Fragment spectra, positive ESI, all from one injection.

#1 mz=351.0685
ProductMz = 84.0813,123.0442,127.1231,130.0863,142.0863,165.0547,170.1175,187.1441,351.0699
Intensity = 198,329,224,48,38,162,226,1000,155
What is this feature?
Fragments with one fitting formula: 127.1231 C7H15N2+, 123.0442 C7H7O2+, 84.0813 C5H10N+. Formula: undetermined. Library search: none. Retention 0.6 min.

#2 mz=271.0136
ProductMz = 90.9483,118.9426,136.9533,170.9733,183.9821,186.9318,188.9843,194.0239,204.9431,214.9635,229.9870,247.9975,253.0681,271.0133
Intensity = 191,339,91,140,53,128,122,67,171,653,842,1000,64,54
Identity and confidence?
Reads as inorganic or metal-containing ion. Estimated probability 0.80. Retention 1.3 min.

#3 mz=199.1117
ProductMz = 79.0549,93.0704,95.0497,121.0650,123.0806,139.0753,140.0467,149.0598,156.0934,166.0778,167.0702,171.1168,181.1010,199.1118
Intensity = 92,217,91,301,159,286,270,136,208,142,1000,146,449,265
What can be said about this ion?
Composition C14H15O+; not identified further. Retention 2.7 min.

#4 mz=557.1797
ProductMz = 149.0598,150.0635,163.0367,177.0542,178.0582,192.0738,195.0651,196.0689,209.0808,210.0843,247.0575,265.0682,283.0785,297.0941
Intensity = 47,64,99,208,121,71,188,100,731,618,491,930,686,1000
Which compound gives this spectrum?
Tentative formulas, best first: C24H33N2O11S+, score 0.20. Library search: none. Retention 2.8 min.

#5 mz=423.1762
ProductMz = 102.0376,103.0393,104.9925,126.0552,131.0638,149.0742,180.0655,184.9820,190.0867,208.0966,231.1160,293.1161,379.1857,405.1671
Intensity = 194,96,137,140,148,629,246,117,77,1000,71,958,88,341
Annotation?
Precursor loses H2O to 405.1671. Fragments with one fitting formula: 126.0552 C6H8NO2+. Formula: undetermined. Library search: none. Retention 3.0 min.

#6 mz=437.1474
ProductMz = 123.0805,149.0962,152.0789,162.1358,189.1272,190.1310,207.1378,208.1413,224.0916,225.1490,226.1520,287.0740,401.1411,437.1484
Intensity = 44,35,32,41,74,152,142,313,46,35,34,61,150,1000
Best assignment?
Fragments with one fitting formula: 149.0962 C10H13O+, 123.0805 C8H11O+. Formula: undetermined. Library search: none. Retention 3.1 min.

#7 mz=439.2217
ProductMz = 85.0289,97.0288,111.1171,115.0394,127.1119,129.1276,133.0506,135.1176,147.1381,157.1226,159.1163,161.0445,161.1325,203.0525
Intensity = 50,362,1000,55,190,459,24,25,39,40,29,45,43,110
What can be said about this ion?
Fragments with one fitting formula: 129.1276 C8H17O+, 127.1119 C8H15O+, 115.0394 C5H7O3+, 111.1171 C8H15+, 97.0288 C5H5O2+, 85.0289 C4H5O2+. Tentative formulas, best first: C21H37NaO6P+, score 0.49. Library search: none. Retention 3.1 min.

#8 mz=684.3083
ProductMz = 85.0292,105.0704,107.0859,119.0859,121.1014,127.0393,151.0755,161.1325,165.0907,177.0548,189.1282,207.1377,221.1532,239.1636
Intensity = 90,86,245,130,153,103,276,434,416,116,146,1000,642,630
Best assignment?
Fragments with one fitting formula: 161.1325 C12H17+, 127.0393 C6H7O3+, 121.1014 C9H13+, 119.0859 C9H11+, 107.0859 C8H11+, 105.0704 C8H9+. Formula: undetermined. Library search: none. Retention 3.5 min.

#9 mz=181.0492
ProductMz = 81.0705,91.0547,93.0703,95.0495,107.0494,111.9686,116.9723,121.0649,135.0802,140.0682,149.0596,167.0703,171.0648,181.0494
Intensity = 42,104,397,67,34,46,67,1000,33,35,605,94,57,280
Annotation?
Best ion formula, uncertain: C9H9O4+. A better scan would help confirm this. Estimated probability 0.52. Retention 3.5 min.
Peak assignments: 81.0705 C6H9+ (loss of C3O4); 91.0547 C7H7+ (loss of C2H2O4); 93.0703 C7H9+ (loss of C2O4); 95.0495 C6H7O+ (loss of C3H2O3); 181.0494 C9H9O4+ precursor

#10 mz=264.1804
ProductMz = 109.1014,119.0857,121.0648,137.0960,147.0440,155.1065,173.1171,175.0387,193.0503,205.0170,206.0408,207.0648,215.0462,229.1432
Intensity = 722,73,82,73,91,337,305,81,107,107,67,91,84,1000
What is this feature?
Tentatively the lipid MG 9:1;O (C12H22O5, [M+NH4]+). Estimated probability 0.54. Retention 3.7 min.
Peak assignments: 109.1014 C8H13+; 119.0857 C9H11+; 121.0648 C8H9O+; 137.0960 C9H13O+; 155.1065 C9H15O2+; 173.1171 C9H17O3+ (loss of C3H9NO2); 229.1432 C12H21O4+ (loss of H2O + NH3)

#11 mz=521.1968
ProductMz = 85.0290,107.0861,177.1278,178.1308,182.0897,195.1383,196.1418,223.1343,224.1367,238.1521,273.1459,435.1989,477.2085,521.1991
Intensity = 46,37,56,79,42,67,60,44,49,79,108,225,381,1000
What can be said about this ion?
Precursor loses CO2 to 477.2085. Fragments with one fitting formula: 107.0861 C8H11+, 85.0290 C4H5O2+. Formula: undetermined. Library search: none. Retention 3.9 min.

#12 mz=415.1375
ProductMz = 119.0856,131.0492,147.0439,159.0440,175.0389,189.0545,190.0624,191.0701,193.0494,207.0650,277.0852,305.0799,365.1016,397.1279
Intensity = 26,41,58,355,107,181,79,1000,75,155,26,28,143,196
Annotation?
Best ion formula, uncertain: C22H23O8+. This ion alone may not settle the call. Estimated probability 0.89. Retention 4.2 min.
Peak assignments: 131.0492 C9H7O+; 147.0439 C9H7O2+; 159.0440 C10H7O2+; 175.0389 C10H7O3+; 189.0545 C11H9O3+; 191.0701 C11H11O3+; 193.0494 C10H9O4+; 207.0650 C11H11O4+; 365.1016 C21H17O6+ (loss of CH6O2); 397.1279 C22H21O7+ (loss of H2O)

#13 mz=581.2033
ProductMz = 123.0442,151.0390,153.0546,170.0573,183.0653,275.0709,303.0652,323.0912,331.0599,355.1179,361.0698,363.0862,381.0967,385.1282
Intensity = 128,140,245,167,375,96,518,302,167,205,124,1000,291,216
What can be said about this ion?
C31H33O11+; most likely C31H32O11 as [M+H]+. No structure assigned. Class: 2-arylbenzofuran flavonoids. This ion alone may not settle the call. Estimated probability 0.89. Retention 4.3 min.
Peak assignments: 123.0442 C7H7O2+; 151.0390 C8H7O3+; 153.0546 C8H9O3+; 170.0573 C8H10O4+•; 183.0653 C9H11O4+; 275.0709 C18H11O3+; 303.0652 C19H11O4+; 323.0912 C19H15O5+; 331.0599 C20H11O5+; 355.1179 C20H19O6+; 363.0862 C21H15O6+; 381.0967 C21H17O7+; 385.1282 C21H21O7+

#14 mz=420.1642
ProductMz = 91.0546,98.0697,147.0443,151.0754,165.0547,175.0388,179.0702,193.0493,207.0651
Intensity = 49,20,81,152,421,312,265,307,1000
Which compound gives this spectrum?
Best ion formula, uncertain: C21H26NO8+. Estimated probability 0.65. Retention 4.7 min.
Peak assignments: 91.0546 C7H7+; 147.0443 C9H7O2+; 151.0754 C9H11O2+; 165.0547 C9H9O3+; 175.0388 C10H7O3+; 179.0702 C10H11O3+; 193.0493 C10H9O4+; 207.0651 C11H11O4+

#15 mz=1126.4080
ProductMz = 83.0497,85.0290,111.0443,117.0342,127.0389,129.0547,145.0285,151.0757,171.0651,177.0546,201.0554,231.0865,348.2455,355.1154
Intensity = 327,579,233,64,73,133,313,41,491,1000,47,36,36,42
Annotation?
Fragments with one fitting formula: 129.0547 C6H9O3+, 127.0389 C6H7O3+, 111.0443 C6H7O2+, 85.0290 C4H5O2+, 83.0497 C5H7O+. Formula: undetermined. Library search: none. Retention 4.7 min.

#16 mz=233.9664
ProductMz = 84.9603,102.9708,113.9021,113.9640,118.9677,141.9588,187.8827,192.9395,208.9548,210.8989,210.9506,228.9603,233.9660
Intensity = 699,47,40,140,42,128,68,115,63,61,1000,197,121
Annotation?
Reads as inorganic or metal-containing ion. Estimated probability 0.80. Retention 14.1 min.

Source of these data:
Sample origin: Stachytarpheta cayennensis
MS platform: Q Exactive
Sample metadata: method: C18 reverse phase, positive mode, Q Exactive; material: plant; extract: methanol-water (4:1); latitude and longitude as deposited: 21.64 N, 158.06 W
Dataset: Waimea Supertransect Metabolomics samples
